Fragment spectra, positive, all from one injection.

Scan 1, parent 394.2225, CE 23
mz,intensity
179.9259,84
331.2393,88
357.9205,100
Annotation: Best ion formula, uncertain: C21H32NO6+. Another ion of the same compound would help confirm this. Some main peaks are unassigned, so the spectrum may be mixed. It comes off at 1596 s.

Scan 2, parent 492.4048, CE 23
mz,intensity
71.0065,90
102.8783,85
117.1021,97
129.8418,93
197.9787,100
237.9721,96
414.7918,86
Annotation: Best ion formula, uncertain: C30H54NO4+. A better scan would help confirm this. Some main peaks are unassigned, so the spectrum may be mixed. It comes off at 1597 s.

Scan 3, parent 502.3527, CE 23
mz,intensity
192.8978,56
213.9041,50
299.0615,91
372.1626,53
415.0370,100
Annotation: Reads as siloxane background ion. A better scan would help confirm this. Estimated probability 0.93. It comes off at 1597 s.

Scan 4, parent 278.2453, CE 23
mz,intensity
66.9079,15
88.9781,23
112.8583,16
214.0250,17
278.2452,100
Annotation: Best ion formula, uncertain: C16H33NNaO+. Another ion of the same compound would help confirm this. It comes off at 1598 s.

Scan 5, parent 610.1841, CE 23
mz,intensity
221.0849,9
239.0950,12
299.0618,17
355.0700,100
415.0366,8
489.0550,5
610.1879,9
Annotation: Reads as siloxane background ion. Estimated probability 0.95. It comes off at 1598 s.

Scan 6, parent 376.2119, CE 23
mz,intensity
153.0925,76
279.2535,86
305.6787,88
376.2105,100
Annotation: Best ion formula, uncertain: C21H30NO5+. Another ion of the same compound would help confirm this. It comes off at 1598 s.

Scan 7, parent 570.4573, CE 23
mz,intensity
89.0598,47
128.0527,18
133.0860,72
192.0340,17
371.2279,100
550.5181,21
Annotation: Ion C29H64NO9+, likely [M+NH4]+ of C29H60O9; structure open. A better scan would help confirm this. Estimated probability 0.89. It comes off at 1598 s.
Ranked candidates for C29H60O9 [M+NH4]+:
CCCCCCCCCCCC(C)OCCOCCOCCOCCOCCOCCOCCOCCO, p=19%
CCCCCCCCCCCCCOCCOCCOCCOCCOCCOCCOCCOCCO, p=5%
none of these, p=76%

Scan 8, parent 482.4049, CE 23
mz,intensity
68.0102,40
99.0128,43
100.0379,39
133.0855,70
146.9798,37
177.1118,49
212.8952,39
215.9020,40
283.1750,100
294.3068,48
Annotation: Ion formula C25H56NO7+; adduct and structure open. A better scan would help confirm this. It comes off at 1599 s.

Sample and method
Species: Homo sapiens
MS platform: Thermo Orbitrap Exploris 240
Study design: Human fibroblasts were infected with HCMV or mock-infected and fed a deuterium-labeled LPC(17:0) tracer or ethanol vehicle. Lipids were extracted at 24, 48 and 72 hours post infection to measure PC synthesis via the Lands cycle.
Sample metadata: time: 24 hours post infection; material: cultured fibroblast cells; treatment: mock infection; strain: HFF-hTERT fibroblasts; chromatography: Reversed phase; Phenomenex Kinetex C18 (100 x 2.1mm,2.6um)
Study: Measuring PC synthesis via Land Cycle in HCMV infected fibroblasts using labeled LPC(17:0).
